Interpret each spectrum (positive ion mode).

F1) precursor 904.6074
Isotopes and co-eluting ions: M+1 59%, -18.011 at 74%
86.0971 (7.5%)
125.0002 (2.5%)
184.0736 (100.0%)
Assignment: Main product ions: 184.0736 C5H15NO4P+, 86.0971 C5H12N+. Tentative composition C51H87NO10P+. Estimated probability 0.81. Elutes at 370 s.

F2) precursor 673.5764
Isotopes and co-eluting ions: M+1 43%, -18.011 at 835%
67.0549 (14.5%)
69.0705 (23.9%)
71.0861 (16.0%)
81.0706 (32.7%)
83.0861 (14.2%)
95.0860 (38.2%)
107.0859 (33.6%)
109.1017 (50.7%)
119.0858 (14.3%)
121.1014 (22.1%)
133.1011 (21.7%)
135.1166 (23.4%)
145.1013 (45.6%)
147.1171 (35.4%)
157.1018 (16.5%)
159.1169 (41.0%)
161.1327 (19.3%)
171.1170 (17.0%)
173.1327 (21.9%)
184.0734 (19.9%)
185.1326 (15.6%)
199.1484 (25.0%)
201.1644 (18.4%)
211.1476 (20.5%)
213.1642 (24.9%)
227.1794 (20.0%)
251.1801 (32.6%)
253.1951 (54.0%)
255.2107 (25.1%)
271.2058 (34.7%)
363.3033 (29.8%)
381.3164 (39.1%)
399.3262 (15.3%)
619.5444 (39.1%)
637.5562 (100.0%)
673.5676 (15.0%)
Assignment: Precursor loses 2 H2O to 637.5562. Fragments: 637.5562 C43H73O3+, 159.1169 C12H15+, 145.1013 C11H13+, 109.1017 C8H13+. Tentative composition C43H77O5+. Estimated probability 0.69. Elutes at 370 s.

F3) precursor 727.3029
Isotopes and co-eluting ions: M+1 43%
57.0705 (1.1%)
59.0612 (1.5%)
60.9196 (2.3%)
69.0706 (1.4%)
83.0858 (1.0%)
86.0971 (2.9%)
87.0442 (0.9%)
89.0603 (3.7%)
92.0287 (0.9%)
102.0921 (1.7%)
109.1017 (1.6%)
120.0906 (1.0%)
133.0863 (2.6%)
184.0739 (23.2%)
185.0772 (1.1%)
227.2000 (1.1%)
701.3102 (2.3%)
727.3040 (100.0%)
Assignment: Small ions: 133.0863 C6H13O3+, 109.1017 C8H13+, 102.0921 C5H12NO+, 89.0603 C4H9O2+, 86.0971 C5H12N+, 69.0706 C5H9+, 59.0612 C2H7N2+. Elutes at 370 s.

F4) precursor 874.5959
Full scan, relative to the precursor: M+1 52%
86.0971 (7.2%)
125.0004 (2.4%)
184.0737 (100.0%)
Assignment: Fragments: 184.0737 C5H15NO4P+, 86.0971 C5H12N+. Likely the lipid PC 42:8;O (C50H84NO9P, [M+H]+). Estimated probability 0.83. Elutes at 372 s.

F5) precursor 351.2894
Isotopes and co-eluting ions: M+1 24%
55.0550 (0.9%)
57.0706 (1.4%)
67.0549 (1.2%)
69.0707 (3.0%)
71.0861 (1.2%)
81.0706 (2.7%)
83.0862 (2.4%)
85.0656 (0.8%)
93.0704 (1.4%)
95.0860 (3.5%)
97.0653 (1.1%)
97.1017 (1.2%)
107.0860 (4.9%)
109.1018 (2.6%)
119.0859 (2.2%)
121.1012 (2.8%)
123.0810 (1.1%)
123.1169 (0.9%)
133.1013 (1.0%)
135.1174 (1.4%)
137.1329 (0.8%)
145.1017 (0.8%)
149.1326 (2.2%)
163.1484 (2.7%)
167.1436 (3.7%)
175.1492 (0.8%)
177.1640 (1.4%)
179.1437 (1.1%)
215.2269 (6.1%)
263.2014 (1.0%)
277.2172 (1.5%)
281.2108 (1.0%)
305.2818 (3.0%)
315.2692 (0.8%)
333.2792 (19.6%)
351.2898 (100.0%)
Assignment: Precursor loses H2O to 333.2792. Main product ions: 333.2792 C22H37O2+, 167.1436 C11H19O+, 107.0860 C8H11+, 95.0860 C7H11+. Tentatively 3,4-Dimethyl-5-pentyl-2-furanundecanoic acid, CCCCCc1oc(CCCCCCCCCCC(=O)O)c(C)c1C or a related isomer (C22H38O3, [M+H]+). Estimated probability 0.51. Elutes at 373 s.
Chance of each structure for C22H38O3 [M+H]+: 0.51 3,4-Dimethyl-5-pentyl-2-furanundecanoic acid, CCCCCc1oc(CCCCCCCCCCC(=O)O)c(C)c1C; 0.49 something else

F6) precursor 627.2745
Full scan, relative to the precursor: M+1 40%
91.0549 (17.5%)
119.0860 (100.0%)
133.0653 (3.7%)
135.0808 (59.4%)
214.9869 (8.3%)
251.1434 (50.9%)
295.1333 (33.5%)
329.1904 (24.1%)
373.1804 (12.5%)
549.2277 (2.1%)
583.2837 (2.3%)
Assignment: Small ions: 135.0808 C9H11O+, 119.0860 C9H11+, 91.0549 C7H7+. Elutes at 375 s.

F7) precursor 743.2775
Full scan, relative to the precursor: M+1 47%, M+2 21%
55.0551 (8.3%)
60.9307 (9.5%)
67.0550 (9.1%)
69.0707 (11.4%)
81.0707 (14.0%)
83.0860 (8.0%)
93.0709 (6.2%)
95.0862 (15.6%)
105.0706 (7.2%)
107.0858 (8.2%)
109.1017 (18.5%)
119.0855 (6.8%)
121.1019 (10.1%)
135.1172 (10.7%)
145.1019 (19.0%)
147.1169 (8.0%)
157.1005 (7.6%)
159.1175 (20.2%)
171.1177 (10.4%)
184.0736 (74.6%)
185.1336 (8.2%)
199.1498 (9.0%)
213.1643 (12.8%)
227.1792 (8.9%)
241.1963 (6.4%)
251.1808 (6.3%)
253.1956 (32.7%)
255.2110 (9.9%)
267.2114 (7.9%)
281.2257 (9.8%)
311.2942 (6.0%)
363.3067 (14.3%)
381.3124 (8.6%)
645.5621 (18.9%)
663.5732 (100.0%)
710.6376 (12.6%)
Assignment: Small ions: 171.1177 C13H15+, 159.1175 C12H15+, 145.1019 C11H13+, 135.1172 C10H15+, 109.1017 C8H13+, 95.0862 C7H11+, 81.0707 C6H9+, 69.0707 C5H9+. Elutes at 376 s.

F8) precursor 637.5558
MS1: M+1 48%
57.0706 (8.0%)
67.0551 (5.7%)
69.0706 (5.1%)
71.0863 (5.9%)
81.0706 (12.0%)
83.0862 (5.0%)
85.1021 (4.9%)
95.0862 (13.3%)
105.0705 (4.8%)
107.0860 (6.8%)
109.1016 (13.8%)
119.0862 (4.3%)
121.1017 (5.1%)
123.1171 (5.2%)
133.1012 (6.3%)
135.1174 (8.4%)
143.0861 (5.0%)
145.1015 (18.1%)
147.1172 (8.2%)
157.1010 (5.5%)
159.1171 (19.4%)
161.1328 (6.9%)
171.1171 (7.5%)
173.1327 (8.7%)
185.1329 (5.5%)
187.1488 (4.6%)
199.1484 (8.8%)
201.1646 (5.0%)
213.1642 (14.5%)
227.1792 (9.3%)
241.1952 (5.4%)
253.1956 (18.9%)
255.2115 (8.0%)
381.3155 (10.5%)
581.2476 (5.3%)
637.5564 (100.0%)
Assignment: Tentative composition C43H73O3+. Another ion of the same compound would help confirm this. Estimated probability 0.90. Elutes at 377 s.

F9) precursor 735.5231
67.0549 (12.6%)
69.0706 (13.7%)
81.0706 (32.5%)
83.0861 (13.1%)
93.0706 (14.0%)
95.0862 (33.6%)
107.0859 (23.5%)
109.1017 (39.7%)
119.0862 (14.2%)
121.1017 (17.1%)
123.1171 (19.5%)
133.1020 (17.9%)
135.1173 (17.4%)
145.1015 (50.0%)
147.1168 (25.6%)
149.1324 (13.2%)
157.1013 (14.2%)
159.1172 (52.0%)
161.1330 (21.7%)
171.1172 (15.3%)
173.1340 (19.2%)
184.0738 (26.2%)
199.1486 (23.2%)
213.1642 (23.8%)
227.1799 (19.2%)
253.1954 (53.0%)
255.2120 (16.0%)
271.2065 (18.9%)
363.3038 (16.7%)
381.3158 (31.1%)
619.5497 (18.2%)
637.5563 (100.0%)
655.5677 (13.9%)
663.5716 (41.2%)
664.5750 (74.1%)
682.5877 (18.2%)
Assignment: Small ions: 161.1330 C12H17+, 159.1172 C12H15+, 145.1015 C11H13+, 123.1171 C9H15+, 109.1017 C8H13+, 107.0859 C8H11+, 95.0862 C7H11+, 81.0706 C6H9+. The spectrum may be mixed. Elutes at 377 s.

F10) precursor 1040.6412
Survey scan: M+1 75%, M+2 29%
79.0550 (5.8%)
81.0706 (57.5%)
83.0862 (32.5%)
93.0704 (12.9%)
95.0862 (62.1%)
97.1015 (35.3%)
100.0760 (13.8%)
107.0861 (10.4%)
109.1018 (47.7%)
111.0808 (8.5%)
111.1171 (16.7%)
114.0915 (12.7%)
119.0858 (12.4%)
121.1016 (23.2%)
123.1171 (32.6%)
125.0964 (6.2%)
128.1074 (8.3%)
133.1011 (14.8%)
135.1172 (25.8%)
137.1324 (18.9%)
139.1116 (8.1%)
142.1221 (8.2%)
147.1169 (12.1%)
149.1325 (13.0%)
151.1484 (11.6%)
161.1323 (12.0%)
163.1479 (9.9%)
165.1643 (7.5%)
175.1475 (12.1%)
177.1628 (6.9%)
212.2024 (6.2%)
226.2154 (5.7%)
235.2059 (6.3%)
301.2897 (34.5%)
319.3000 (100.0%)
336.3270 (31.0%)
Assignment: Small ions: 135.1172 C10H15+, 123.1171 C9H15+, 121.1016 C9H13+, 109.1018 C8H13+, 97.1015 C7H13+, 95.0862 C7H11+, 83.0862 C6H11+, 81.0706 C6H9+. Elutes at 377 s.

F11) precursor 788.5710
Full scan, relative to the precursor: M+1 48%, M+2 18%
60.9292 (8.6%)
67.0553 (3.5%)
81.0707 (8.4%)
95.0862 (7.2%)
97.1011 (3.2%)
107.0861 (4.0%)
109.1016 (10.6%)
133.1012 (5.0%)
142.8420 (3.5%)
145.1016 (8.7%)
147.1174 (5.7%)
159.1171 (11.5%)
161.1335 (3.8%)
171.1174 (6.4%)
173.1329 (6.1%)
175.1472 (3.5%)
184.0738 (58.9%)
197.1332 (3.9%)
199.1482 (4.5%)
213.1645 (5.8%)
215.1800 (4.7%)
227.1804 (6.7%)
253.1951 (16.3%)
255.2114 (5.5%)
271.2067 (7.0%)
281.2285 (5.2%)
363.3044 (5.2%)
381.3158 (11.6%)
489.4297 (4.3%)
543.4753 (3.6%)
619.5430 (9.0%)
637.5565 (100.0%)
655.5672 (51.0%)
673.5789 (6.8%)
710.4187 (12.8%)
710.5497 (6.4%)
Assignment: Small ions: 173.1329 C13H17+, 171.1174 C13H15+, 159.1171 C12H15+, 147.1174 C11H15+, 145.1016 C11H13+, 109.1016 C8H13+, 95.0862 C7H11+, 81.0707 C6H9+. Elutes at 378 s.

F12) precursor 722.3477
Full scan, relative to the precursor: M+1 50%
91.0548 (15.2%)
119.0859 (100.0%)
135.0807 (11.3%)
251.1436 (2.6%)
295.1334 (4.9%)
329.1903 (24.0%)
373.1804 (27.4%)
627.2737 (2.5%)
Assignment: Peaks explained: 373.1804 C25H25O3+, 119.0859 C9H11+. [M+NH4]+ of C47H44O6; best candidate, uncertain: CC(C)(c1ccccc1)c1ccc(OC(=O)Oc2ccc(C(C)(C)c3ccc(OC(=O)Oc4ccc(C(C)(C)c5ccccc5)cc4)cc3)cc2)cc1. Estimated probability 0.56. Elutes at 380 s.
Chance of each structure for C47H44O6 [M+NH4]+: 0.56 CC(C)(c1ccccc1)c1ccc(OC(=O)Oc2ccc(C(C)(C)c3ccc(OC(=O)Oc4ccc(C(C)(C)c5ccccc5)cc4)cc3)cc2)cc1; 0.44 something else

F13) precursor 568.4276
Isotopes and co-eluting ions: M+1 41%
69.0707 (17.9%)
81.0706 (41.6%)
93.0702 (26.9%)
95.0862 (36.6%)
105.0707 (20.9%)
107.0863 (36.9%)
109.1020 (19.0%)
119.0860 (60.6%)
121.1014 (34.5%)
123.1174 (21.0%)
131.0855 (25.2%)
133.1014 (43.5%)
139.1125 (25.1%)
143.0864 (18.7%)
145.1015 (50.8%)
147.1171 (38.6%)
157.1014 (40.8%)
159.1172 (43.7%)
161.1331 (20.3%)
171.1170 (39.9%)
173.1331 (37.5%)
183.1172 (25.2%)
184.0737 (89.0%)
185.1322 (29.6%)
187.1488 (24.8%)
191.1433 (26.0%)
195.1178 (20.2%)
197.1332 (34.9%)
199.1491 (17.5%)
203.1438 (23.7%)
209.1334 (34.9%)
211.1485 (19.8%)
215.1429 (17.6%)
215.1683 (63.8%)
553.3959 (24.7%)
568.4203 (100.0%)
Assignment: Small ions: 171.1170 C13H15+, 159.1172 C12H15+, 157.1014 C12H13+, 147.1171 C11H15+, 145.1015 C11H13+, 133.1014 C10H13+, 119.0860 C9H11+, 81.0706 C6H9+. Elutes at 380 s.

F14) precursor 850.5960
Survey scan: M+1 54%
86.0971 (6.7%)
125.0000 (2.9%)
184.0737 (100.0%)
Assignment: Peaks explained: 184.0737 C5H15NO4P+, 86.0971 C5H12N+. C48H85NO9P+; most likely C48H84NO9P as [M+H]+. No structure assigned. Class: Glycerophospholipids. Estimated probability 0.89. Elutes at 381 s.

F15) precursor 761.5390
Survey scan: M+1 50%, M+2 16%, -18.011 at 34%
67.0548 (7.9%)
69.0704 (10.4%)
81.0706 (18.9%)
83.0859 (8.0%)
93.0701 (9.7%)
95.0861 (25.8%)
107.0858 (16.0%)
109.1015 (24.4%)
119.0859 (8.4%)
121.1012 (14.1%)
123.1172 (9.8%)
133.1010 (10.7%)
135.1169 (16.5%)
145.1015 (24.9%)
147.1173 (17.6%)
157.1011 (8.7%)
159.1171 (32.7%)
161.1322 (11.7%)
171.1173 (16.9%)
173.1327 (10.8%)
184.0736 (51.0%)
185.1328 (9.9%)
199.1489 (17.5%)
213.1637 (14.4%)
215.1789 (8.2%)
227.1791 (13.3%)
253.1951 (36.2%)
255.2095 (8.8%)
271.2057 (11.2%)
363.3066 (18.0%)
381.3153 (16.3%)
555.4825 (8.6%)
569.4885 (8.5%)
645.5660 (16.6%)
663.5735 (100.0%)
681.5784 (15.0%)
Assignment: Small ions: 171.1173 C13H15+, 159.1171 C12H15+, 147.1173 C11H15+, 145.1015 C11H13+, 135.1169 C10H15+, 109.1015 C8H13+, 95.0861 C7H11+, 81.0706 C6H9+. Elutes at 381 s.

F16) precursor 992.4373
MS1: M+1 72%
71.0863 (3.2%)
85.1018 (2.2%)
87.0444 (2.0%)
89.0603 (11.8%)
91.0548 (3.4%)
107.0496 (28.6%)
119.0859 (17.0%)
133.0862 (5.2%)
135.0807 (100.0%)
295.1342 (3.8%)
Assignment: Small ions: 135.0807 C9H11O+, 133.0862 C6H13O3+, 119.0859 C9H11+, 107.0496 C7H7O+, 89.0603 C4H9O2+. Elutes at 383 s.

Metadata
Source: Danio rerio
Acquired on: Thermo Q Exactive HF-X Orbitrap
Genotype: tango2 mutant
Material: muscle
Method: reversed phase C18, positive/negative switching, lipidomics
Time: 4 weeks
This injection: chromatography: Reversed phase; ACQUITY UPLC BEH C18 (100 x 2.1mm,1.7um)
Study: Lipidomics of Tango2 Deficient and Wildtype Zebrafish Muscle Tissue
